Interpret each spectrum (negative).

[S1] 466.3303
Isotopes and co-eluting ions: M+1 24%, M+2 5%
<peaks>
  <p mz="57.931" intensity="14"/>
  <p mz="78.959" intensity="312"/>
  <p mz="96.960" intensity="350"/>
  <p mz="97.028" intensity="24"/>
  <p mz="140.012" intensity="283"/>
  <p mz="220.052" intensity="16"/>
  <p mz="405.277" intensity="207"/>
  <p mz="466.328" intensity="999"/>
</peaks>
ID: Best ion formula, uncertain: C23H49NO6P-. Confidence 0.74. Retention time: 648 s. Collision energy 30.
Assigned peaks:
  78.959 = O3P-
  140.012 = C2H7NO4P-
  405.277 = C21H42O5P- (C2H7NO lost)
  466.328 = precursor

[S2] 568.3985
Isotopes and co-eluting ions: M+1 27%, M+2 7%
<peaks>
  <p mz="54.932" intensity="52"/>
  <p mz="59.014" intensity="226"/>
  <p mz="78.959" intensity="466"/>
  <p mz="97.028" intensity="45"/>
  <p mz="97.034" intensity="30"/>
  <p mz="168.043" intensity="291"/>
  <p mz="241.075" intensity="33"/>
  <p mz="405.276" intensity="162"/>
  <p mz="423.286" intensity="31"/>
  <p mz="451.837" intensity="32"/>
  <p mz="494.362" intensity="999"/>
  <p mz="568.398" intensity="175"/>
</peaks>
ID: Ion C28H59NO8P-, likely [M+CH3COO]- of C26H56NO6P; structure open. Class: Glycerophospholipids. Confidence 0.90. Retention time: 651 s. Collision energy 30.
Assigned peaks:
  59.014 = C2H3O2-
  78.959 = O3P-
  97.028 = C5H5O2-
  168.043 = C4H11NO4P-
  405.276 = C21H42O5P-
  494.362 = C25H53NO6P- (C3H6O2 lost)
  568.398 = precursor

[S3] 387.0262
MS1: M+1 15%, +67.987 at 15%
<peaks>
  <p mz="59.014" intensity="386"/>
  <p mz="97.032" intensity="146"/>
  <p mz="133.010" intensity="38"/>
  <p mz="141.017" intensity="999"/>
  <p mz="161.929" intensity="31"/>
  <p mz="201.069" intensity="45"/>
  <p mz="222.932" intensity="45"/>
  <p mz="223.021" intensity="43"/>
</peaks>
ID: Likely salt cluster ion: C10H15O10Na4-. Confidence 0.86. Retention time: 652 s. Collision energy 30.

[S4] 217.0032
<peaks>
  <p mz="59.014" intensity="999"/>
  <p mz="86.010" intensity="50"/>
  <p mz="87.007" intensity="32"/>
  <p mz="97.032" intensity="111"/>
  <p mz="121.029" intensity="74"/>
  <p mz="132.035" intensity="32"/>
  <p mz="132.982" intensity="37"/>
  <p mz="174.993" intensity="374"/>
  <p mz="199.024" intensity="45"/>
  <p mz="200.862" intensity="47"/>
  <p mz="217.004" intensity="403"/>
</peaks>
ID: Losses from the precursor: C2H2O to 174.993. By mass alone: 59.014 C2H3O2-. Ranked ion formulas (unconfirmed): C7H6ClN2O4- 0.20. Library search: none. The spectrum may be mixed. Retention time: 652 s. Collision energy 30.

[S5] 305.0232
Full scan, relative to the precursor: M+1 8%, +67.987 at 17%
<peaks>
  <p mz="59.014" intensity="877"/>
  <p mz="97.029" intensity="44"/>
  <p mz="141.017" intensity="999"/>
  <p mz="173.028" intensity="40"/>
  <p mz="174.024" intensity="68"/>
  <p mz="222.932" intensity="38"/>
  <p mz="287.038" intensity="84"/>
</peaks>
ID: Likely salt cluster ion: C8H12O8Na3-. Confidence 0.96. Retention time: 653 s. Collision energy 30.

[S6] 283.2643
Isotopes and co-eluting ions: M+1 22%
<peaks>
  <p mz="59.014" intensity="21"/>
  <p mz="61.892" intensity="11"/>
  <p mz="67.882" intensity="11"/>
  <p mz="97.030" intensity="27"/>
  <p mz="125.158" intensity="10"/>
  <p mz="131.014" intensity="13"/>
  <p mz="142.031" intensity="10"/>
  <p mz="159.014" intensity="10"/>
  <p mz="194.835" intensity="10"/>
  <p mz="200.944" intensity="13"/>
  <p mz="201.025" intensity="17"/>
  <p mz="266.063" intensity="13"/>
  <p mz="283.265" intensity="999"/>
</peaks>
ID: Best ion formula, uncertain: C18H35O2-. Retention time: 656 s. Collision energy 30.

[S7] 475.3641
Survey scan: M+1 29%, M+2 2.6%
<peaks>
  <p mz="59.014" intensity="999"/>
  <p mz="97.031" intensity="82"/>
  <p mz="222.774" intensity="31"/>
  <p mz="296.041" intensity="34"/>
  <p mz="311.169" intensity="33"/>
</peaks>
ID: Ranked ion formulas (unconfirmed): C26H51O7- 0.84. Under C26H51O7-: main product ions: 97.031 C5H5O2-, 59.014 C2H3O2-. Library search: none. Retention time: 658 s. Collision energy 30.

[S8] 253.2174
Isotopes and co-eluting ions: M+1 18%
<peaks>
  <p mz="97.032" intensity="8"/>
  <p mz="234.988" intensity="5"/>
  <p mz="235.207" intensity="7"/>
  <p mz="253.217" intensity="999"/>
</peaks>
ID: Ion C16H29O2-, likely [M-H]- of C16H30O2; structure open. Retention time: 660 s. Collision energy 30.

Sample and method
Organism: Mus musculus
MS platform: Thermo Q Exactive Plus Orbitrap
Time: 48 hours after transfection
Strain: N2A Piezo1 knockout cell line
Material: Neuro2A cells
Method: negative ionization, reversed phase lipidomics
This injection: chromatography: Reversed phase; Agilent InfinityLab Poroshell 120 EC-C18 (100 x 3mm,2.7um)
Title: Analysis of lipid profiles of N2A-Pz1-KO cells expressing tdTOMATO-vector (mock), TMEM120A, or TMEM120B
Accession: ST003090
